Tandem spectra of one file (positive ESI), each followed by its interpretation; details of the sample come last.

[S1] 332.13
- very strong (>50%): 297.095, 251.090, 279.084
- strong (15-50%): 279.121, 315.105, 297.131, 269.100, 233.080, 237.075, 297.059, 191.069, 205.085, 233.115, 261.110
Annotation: No confident match or formula. Observed at 2.7 min.

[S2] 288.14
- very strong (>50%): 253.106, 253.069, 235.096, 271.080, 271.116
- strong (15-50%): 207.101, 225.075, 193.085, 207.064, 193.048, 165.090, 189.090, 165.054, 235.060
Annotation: No annotation. Observed at 2.8 min.

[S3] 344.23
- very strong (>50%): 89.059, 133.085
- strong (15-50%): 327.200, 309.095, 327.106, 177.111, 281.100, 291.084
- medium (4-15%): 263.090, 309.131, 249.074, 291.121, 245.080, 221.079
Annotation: Fragments with one fitting formula: 133.085 C6H13O3+, 89.059 C4H9O2+. Possible markers: 133.085 (polyethylene glycol unit), 89.059 (polyethylene glycol unit). Observed at 2.8 min.

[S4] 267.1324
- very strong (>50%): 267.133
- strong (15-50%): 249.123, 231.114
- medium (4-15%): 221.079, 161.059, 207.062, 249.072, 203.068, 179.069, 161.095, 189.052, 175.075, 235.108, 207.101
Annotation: Unassigned. Observed at 2.8 min.

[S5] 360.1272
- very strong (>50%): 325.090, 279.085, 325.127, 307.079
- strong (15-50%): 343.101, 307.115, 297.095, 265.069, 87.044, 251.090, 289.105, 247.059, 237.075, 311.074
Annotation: Fragments with one fitting formula: 87.044 C4H7O2+. Observed at 2.9 min.

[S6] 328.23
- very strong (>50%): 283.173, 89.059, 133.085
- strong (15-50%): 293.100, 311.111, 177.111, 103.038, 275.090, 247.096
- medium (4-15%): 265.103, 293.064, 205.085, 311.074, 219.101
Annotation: Fragments with one fitting formula: 103.038 C4H7O3+, 89.059 C4H9O2+. Possible markers: 89.059 (polyethylene glycol unit). Observed at 2.9 min.

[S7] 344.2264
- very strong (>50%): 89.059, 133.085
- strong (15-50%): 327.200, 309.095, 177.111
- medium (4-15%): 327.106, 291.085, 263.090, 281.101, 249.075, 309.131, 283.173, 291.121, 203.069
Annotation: Fragments with one fitting formula: 133.085 C6H13O3+, 89.059 C4H9O2+. Possible markers: 133.085 (polyethylene glycol unit), 89.059 (polyethylene glycol unit). Observed at 2.9 min.

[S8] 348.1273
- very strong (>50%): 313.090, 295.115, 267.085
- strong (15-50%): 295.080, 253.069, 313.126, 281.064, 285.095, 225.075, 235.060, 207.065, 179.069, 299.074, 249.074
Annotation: No annotation. Observed at 2.9 min.

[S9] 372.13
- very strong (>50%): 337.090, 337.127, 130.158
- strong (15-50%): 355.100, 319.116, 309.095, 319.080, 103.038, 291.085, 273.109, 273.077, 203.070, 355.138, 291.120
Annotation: Fragments with one fitting formula: 130.158 C8H20N+, 103.038 C4H7O3+. Observed at 2.9 min.

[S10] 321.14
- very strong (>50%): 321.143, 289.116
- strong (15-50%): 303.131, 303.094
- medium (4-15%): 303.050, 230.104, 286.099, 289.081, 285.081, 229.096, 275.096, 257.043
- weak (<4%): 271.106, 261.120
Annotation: No annotation. Observed at 3.0 min.

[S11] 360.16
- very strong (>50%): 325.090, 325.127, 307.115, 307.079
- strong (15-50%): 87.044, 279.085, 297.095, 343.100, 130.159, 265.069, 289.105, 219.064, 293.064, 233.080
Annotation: Fragments with one fitting formula: 130.159 C8H20N+, 87.044 C4H7O2+. Observed at 3.0 min.

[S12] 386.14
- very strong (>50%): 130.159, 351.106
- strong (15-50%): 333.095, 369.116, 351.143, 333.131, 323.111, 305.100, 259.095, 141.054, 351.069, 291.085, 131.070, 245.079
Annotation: Fragments with one fitting formula: 141.054 C7H9O3+, 131.070 C6H11O3+, 130.159 C8H20N+. Observed at 3.0 min.

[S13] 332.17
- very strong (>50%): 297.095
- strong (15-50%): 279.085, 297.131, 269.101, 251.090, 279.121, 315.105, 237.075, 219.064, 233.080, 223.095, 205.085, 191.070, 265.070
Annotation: Not annotated. Observed at 3.1 min.

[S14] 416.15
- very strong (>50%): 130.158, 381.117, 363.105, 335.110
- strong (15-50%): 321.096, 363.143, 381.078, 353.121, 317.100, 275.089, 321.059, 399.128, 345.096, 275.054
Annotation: Fragments with one fitting formula: 130.158 C8H20N+. Observed at 3.1 min.

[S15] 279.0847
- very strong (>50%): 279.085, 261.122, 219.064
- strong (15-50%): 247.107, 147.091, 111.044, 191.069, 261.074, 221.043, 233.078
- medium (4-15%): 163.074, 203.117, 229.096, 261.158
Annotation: Fragments with one fitting formula: 147.091 C9H11N2+, 111.044 C6H7O2+. Observed at 3.1 min.

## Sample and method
Source given for the study: environmental samples
MS platform: Q Exactive
Extract: solid phase extraction (PPL), methanol
Material: soil dissolved organic matter
Method: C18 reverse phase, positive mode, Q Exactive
Dataset: Soil DOM
